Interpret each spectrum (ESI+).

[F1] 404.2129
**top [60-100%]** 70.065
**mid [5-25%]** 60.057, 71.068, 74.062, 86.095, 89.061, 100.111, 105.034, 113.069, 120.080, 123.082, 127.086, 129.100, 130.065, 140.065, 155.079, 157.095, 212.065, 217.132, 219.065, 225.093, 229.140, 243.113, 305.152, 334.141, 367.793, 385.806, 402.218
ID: Low-mass fragments fit 130.065 C9H8N+, 100.111 C6H14N+, 70.065 C4H8N+. No formula scored well. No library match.

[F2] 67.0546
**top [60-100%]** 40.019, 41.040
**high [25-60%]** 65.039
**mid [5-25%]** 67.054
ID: Tentative composition C5H7+. This spectrum alone may not be enough to confirm it. Much of the strong signal is not assigned to this ion.

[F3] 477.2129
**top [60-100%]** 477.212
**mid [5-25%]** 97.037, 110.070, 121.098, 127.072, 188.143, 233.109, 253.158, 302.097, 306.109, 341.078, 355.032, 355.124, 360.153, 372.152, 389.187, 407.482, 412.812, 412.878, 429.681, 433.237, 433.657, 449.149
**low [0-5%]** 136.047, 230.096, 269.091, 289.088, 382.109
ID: No formula scored well. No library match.

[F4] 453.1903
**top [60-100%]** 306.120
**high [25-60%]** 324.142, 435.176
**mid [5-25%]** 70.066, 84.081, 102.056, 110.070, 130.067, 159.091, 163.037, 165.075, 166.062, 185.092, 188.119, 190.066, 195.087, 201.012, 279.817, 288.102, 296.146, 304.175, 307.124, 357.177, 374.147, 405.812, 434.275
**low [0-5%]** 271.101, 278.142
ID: Low-mass fragments fit 159.091 C10H11N2+, 102.056 C4H8NO2+, 84.081 C5H10N+, 70.066 C4H8N+. No formula scored well. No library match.

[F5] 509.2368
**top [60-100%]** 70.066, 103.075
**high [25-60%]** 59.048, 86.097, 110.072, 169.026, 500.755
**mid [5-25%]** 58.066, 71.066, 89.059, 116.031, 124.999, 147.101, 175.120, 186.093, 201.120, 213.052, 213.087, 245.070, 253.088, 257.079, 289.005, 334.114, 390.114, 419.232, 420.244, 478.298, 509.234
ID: Low-mass fragments fit 89.059 C4H9O2+, 86.097 C5H12N+, 70.066 C4H8N+, 59.048 C3H7O+, 58.066 C3H8N+. No formula scored well. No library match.

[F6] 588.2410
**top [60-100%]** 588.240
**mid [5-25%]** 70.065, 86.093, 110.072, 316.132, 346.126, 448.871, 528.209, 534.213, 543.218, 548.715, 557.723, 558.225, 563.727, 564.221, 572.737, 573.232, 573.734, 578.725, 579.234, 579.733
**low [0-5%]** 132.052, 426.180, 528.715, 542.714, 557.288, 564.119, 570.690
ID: Mass differences fit CH3NO to 543.218. Low-mass fragments fit 70.065 C4H8N+. No formula scored well. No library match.

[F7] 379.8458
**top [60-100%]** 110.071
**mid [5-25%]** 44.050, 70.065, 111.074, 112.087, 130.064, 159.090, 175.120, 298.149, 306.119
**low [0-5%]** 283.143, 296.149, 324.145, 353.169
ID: Low-mass fragments fit 70.065 C4H8N+, 44.050 C2H6N+. No formula scored well. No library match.

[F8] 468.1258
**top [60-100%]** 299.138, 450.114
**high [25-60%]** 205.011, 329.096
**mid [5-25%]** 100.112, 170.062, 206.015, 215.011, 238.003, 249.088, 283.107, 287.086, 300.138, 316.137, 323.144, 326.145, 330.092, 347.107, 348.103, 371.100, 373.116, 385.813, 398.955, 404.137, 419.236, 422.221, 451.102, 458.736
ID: Mass differences fit H2O to 450.114. Low-mass fragments fit 100.112 C6H14N+. Ranked ion formulas (unconfirmed): C20H26N3O6S2+ 0.38. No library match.

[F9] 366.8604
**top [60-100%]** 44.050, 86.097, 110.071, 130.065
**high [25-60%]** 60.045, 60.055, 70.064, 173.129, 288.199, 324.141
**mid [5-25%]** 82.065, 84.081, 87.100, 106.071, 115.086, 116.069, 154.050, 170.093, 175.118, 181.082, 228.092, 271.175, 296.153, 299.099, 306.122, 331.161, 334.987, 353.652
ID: Low-mass fragments fit 130.065 C9H8N+, 115.086 C5H11N2O+, 86.097 C5H12N+, 84.081 C5H10N+, 82.065 C5H8N+, 70.064 C4H8N+, 60.045 C2H6NO+, 44.050 C2H6N+. No formula scored well. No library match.

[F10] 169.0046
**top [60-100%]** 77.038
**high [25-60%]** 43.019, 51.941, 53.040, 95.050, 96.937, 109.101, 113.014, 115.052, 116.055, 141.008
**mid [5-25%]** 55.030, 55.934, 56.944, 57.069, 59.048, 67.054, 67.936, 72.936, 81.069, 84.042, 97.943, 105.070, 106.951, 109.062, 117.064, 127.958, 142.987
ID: Tentative composition C7H6O3P+. Much of the strong signal is not assigned to this ion.

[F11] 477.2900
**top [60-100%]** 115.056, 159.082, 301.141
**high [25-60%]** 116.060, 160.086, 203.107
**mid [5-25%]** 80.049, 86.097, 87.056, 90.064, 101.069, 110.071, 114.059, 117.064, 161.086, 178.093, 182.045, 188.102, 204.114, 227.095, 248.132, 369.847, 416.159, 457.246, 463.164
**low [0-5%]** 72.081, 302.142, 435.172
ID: Low-mass fragments fit 87.056 C3H7N2O+, 86.097 C5H12N+, 80.049 C5H6N+. No formula scored well. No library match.

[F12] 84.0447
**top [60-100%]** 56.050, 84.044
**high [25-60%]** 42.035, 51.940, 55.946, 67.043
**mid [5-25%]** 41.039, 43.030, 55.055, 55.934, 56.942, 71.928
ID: Mass differences fit CO to 56.050, C2H2O to 42.035. Low-mass fragments fit 56.050 C3H6N+, 42.035 C2H4N+, 41.039 C3H5+. No formula scored well. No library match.

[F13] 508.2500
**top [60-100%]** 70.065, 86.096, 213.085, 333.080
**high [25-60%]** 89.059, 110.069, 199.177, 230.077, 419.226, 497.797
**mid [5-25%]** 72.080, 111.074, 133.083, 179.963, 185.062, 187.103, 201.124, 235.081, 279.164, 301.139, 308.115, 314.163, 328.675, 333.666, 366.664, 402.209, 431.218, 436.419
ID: Low-mass fragments fit 89.059 C4H9O2+, 86.096 C5H12N+, 72.080 C4H10N+, 70.065 C4H8N+. No formula scored well. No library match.

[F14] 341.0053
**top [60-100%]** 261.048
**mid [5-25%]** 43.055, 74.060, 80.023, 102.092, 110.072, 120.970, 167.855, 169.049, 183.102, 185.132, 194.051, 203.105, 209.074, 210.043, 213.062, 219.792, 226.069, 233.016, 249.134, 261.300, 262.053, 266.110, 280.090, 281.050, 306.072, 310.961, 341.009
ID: Mass differences fit SO3 to 261.048. Low-mass fragments fit 74.060 C3H8NO+, 43.055 C3H7+. No formula scored well. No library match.

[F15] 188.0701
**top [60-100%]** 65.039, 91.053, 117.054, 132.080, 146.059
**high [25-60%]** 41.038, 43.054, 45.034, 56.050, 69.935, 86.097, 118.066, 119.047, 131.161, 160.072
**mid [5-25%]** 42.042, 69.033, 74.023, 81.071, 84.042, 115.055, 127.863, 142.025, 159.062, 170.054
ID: Tentative composition C11H10NO2+. Confidence 0.90.
Peak assignments: m/z 41.038 C3H5+ | m/z 45.034 C2H5O+ | m/z 56.050 C3H6N+ | m/z 65.039 C5H5+ | m/z 69.033 C4H5O+ | m/z 74.023 C2H4NO2+ | m/z 91.053 C7H7+ | m/z 115.055 C9H7+ | m/z 132.080 C9H10N+ | m/z 146.059 C9H8NO+

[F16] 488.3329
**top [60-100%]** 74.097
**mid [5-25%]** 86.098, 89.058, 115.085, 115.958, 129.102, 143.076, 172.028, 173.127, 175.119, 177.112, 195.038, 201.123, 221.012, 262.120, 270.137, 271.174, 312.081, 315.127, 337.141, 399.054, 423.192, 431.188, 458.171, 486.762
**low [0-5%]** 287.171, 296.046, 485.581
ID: Low-mass fragments fit 115.085 C5H11N2O+, 86.098 C5H12N+, 74.097 C4H12N+. No formula scored well. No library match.

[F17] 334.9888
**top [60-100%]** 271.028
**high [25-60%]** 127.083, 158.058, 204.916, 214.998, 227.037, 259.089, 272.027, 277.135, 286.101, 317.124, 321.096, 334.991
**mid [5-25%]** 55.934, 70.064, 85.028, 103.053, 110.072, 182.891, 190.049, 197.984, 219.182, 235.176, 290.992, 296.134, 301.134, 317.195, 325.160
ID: Low-mass fragments fit 70.064 C4H8N+. No formula scored well. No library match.

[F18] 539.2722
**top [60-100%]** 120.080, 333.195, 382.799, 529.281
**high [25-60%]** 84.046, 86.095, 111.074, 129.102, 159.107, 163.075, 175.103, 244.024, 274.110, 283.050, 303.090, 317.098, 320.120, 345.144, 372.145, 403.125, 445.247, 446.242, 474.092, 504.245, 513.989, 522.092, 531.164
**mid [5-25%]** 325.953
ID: Low-mass fragments fit 120.080 C8H10N+, 86.095 C5H12N+. No formula scored well. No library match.

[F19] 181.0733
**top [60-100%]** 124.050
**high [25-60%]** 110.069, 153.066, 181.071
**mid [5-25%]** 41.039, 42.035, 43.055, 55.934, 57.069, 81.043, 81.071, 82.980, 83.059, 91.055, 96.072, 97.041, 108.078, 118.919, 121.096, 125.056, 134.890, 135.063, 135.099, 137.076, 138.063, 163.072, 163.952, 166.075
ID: Low-mass fragments fit 121.096 C4H13N2O2+, 97.041 C4H5N2O+, 57.069 C4H9+, 43.055 C3H7+, 41.039 C3H5+. No formula scored well. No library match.

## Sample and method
Sample origin: Homo sapiens
Mass spectrometer: 6545 Q-TOF LC/MS
Data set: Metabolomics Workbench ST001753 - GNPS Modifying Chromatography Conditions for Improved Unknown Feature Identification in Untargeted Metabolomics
